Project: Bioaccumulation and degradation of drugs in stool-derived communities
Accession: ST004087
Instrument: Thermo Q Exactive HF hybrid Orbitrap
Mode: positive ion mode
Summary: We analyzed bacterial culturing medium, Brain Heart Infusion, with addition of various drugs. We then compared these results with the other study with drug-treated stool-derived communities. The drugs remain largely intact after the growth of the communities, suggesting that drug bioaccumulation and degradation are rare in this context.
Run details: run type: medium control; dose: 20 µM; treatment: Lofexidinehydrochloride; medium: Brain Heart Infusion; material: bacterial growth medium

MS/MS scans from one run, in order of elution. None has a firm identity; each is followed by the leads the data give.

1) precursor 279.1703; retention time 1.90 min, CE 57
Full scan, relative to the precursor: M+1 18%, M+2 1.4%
120.0810|9999 = C8H10N+; 103.0546|2317 = C8H7+;
279.1703|1233 = C15H23N2O3+ precursor; 86.0969|550 = C5H12N+;
95.0495|489 = C6H7O+; 91.0546|408 = C7H7+;
233.1651|371; 93.0703|298;
132.1021|284; 105.0450|158;
53.0392|137
Result: [M+H]+ of C15H22N2O3; a weak lead is 2-[[(2S)-2-amino-3-phenylpropanoyl]amino]hexanoic acid, CCCCC(NC(=O)C(N)Cc1ccccc1)C(=O)O or something close to it. Likely class: Carboxylic acids and derivatives. Confidence 0.52.

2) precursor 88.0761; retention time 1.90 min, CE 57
71.0496|9999 = C4H7O+ (loss of NH3); 53.0392|8344 = C4H5+ (loss of H2O + NH3);
88.0761|5917 = C4H10NO+ precursor; 70.0656|4599 = C4H8N+ (loss of H2O);
59.0371|641; 63.0537|297
Result: Likely formula C4H9NO ([M+H]+, ion C4H10NO+). Confidence 0.79. The spectrum may be mixed.
Ranked candidates for C4H9NO [M+H]+: 4-Aminobutanal, NCCCC=O, p=0.38; 1-amino-2-methylprop-2-en-1-ol, C=C(C)C(N)O, p=0.06; other, p=0.56

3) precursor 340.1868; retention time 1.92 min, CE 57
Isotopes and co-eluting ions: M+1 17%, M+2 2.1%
70.0657|9999 = C4H8N+; 132.1021|3205 = C6H14NO2+;
86.0969|3076 = C5H12N+; 209.0922|2905 = C10H13N2O3+;
84.0448|2868 = C4H6NO+; 181.0972|2259 = C9H13N2O2+;
116.0708|411 = C5H10NO2+; 81.0339|377;
56.0501|303; 340.1909|282 = C16H26N3O5+ precursor;
229.1551|263; 69.0704|191;
322.1749|113
Result: [M+H]+ of C16H25N3O5; a weak lead is CCC(C)C(NC(=O)C1CCC(=O)N1)C(=O)N1CCCC1C(=O)O or something close to it. Confidence 0.51.
Ranked candidates for C16H25N3O5 [M+H]+: CCC(C)C(NC(=O)C1CCC(=O)N1)C(=O)N1CCCC1C(=O)O, p=0.06; CC(C)CC(NC(=O)C1CCCN1C(=O)C1CCC(=O)N1)C(=O)O (in silico), p=0.03; CCC(C)C(NC(=O)C1CCCN1C(=O)C1CCC(=O)N1)C(=O)O (in silico), p=0.03; other, p=0.88

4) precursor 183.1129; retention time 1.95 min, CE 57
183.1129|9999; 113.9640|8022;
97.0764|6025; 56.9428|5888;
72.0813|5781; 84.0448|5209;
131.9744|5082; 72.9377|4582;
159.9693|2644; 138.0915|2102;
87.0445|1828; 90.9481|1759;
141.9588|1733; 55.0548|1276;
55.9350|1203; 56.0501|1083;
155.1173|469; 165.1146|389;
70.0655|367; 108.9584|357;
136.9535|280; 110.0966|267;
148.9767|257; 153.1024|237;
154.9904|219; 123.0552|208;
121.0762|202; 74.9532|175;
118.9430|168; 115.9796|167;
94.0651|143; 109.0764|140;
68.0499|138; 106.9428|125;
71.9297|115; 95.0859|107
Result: The ion is C9H15N2O2+. A better scan would help confirm this. The spectrum may be mixed.

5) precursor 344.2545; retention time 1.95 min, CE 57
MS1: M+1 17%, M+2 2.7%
86.0969|9999 = C5H12N+; 72.0813|4572 = C4H10N+;
185.1649|4379 = C10H21N2O+; 213.1599|3608 = C11H21N2O2+;
199.1806|2900 = C11H23N2O+; 227.1755|1979 = C12H23N2O2+;
55.0549|1091 = C4H7+; 245.1868|756 = C12H25N2O3+ (loss of C5H9NO);
231.1698|543; 69.0705|499 = C5H9+;
57.0579|279; 70.0657|231;
344.2554|211 = C17H34N3O4+ precursor; 132.1024|171;
112.0763|160; 56.0501|107
Result: [M+H]+ of C17H33N3O4; a weak lead is Val-Leu-Ile, CCC(C)C(NC(=O)C(CC(C)C)NC(=O)C(N)C(C)C)C(=O)O or something close to it. Likely class: Polypeptides. Confidence 0.52.
Ranked candidates for C17H33N3O4 [M+H]+: Val-Ile-Ile, CCC(C)C(NC(=O)C(NC(=O)C(N)C(C)C)C(C)CC)C(=O)O, p=0.06; Val-Ile-Leu, CCC(C)C(NC(=O)C(N)C(C)C)C(=O)NC(CC(C)C)C(=O)O, p=0.04; Val-Leu-Ile, CCC(C)C(NC(=O)C(CC(C)C)NC(=O)C(N)C(C)C)C(=O)O, p=0.03; other, p=0.87

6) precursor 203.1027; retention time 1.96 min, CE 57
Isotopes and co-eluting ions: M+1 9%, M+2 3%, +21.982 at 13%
114.0553|9999 = C5H8NO2+ (loss of C3H7NO2); 86.0605|9975 = C4H8NO+;
90.0554|6025 = C3H8NO2+; 121.0764|3076 = C7H9N2+ (loss of CH6O4);
86.0967|971 = C5H12N+; 175.0950|859;
161.0925|496 = C6H13N2O3+ (loss of C2H2O); 174.0899|438;
116.0715|368; 149.9267|357;
188.1152|344
Result: [M+H]+ of C8H14N2O4; a weak lead is 2-[[(2S)-2-acetamidopropanoyl]amino]propanoic acid, CC(=O)NC(C)C(=O)NC(C)C(=O)O or something close to it. Confidence 0.50.
Ranked candidates for C8H14N2O4 [M+H]+: 2-[[(2S)-2-acetamidopropanoyl]amino]propanoic acid, CC(=O)NC(C)C(=O)NC(C)C(=O)O, p=0.50; other, p=0.50

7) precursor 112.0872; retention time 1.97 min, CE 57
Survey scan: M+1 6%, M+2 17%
70.0657|9999 = C4H8N+ (loss of CH2N2); 68.0500|111
Result: Likely formula C5H9N3 ([M+H]+, ion C5H10N3+). Confidence 0.87.
Ranked candidates for C5H9N3 [M+H]+: 2,5-dihydropyrrole-1-carboximidamide, N=C(N)N1CC=CC1, p=0.30; pyrrolidin-2-ylcyanamide, N#CNC1CCCN1, p=0.17; other, p=0.53

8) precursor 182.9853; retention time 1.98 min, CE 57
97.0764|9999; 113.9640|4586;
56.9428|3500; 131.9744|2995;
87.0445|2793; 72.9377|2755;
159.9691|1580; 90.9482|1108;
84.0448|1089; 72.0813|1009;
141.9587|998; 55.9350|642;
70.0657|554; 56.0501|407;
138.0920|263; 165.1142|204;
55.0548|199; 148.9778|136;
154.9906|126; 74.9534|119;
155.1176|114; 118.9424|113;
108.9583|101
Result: Reads as iron adduct ion (FeC5H7N2O2+). Confidence 0.93. The spectrum may be mixed.

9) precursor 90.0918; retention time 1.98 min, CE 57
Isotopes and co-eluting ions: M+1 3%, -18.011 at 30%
72.0813|9999 = C4H10N+ (loss of H2O); 90.0918|4699 = C4H12NO+ precursor;
70.0657|1011; 57.0578|287;
56.0501|191
Result: [M+H]+ of C4H11NO; best candidate, uncertain: Dimethylethanolamine, CN(C)CCO. Confidence 0.62.
Ranked candidates for C4H11NO [M+H]+: Dimethylethanolamine, CN(C)CCO, p=0.62; other, p=0.38

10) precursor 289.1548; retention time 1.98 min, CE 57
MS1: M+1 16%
105.0703|9999 = C8H9+; 289.1549|7431 = C16H21N2O3+ precursor;
79.0548|1813 = C6H7+; 103.0547|1324 = C8H7+;
95.0496|1154 = C6H7O+; 105.0449|378;
53.0393|346; 199.1237|280;
77.0389|183; 51.0235|166;
158.0600|101
Result: Likely formula C16H20N2O3 ([M+H]+, ion C16H21N2O3+). Confidence 0.72.

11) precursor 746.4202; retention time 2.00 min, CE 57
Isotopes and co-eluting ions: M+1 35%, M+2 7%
251.1504|9999; 110.0716|4018 = C5H8N3+;
83.0609|1380 = C4H7N2+; 70.0657|1290 = C4H8N+;
178.1340|889 = C10H16N3+; 82.0530|873;
93.0451|837 = C5H5N2+; 166.0612|677 = C7H8N3O2+;
379.1977|644; 351.2030|640;
81.0452|612 = C4H5N2+; 223.1552|579;
86.0969|526 = C5H12N+; 496.2766|485;
56.0501|357; 95.0608|317;
234.1240|285; 478.2678|166;
138.0667|144; 183.1493|110;
251.0882|104; 54.0345|102;
206.1287|101
Result: Likely formula C35H55N9O9 ([M+H]+, ion C35H56N9O9+). Confidence 0.83.

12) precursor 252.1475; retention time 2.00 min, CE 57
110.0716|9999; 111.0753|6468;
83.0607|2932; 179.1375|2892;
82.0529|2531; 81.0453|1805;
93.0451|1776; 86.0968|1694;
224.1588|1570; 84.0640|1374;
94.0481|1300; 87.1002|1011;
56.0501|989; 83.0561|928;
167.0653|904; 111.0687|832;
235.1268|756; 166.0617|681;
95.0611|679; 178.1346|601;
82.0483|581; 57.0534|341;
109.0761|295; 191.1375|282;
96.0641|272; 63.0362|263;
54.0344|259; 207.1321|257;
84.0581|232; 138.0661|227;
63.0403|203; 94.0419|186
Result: By mass alone: 110.0716 C5H8N3+, 95.0611 C5H7N2+, 93.0451 C5H5N2+, 86.0968 C5H12N+, 83.0607 C4H7N2+, 81.0453 C4H5N2+, 56.0501 C3H6N+. Commonly read as 110.0716 (histidine immonium), 86.0968 (leucine or isoleucine immonium), though other structures fit. The spectrum may be mixed.

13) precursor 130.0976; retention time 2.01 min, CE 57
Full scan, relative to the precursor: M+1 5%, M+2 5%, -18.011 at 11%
70.0657|9999 = C4H8N+ (loss of CH4N2O); 112.0872|1069 = C5H10N3+ (loss of H2O);
130.0972|344 = C5H12N3O+ precursor; 71.0495|295;
60.0561|130
Result: Likely formula C5H11N3O ([M+H]+, ion C5H12N3O+). Confidence 0.88.
Ranked candidates for C5H11N3O [M+H]+: 4-guanidinobutanal, N=C(N)NCCCC=O, p=0.30; 2-hydroxypyrrolidine-1-carboximidamide, N=C(N)N1CCCC1O, p=0.15; other, p=0.55

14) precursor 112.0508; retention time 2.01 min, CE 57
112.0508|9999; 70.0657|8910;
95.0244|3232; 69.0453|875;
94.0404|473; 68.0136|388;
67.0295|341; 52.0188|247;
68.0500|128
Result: Likely Cytosine, N=c1ccnc(O)[nH]1 (C4H5N3O, [M+H]+). The spectrum may be mixed.

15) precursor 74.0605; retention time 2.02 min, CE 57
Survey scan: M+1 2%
56.0501|9999 = C3H6N+ (loss of H2O); 74.0605|8280 = C3H8NO+ precursor;
57.0341|3974 = C3H5O+ (loss of NH3); 57.0453|1435
Result: Ion formula probably C3H8NO+. Confidence 0.83.
Ranked candidates for C3H7NO [M+H]+: 2-aminoprop-2-en-1-ol, C=C(N)CO, p=0.09; N-Methylacetamide, CNC(C)=O, p=0.08; Propanamide, CCC(N)=O, p=0.07; Aminoacetone, CC(=O)CN, p=0.06; 3-aminoprop-2-en-1-ol, NC=CCO, p=0.06; other, p=0.64

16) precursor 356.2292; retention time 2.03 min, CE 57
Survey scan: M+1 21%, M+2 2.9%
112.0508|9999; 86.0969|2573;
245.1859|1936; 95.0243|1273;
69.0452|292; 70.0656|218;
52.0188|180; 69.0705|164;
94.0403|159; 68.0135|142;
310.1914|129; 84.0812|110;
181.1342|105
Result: Tentative formulas, best first: C16H30N5O4+ (97% of fragment height). Top candidate: [M+H]+ of C16H29N5O4. Assuming C16H30N5O4+: main product ions: 245.1859 C12H25N2O3+, 112.0508 C4H6N3O+, 95.0243 C4H3N2O+, 86.0969 C5H12N+.
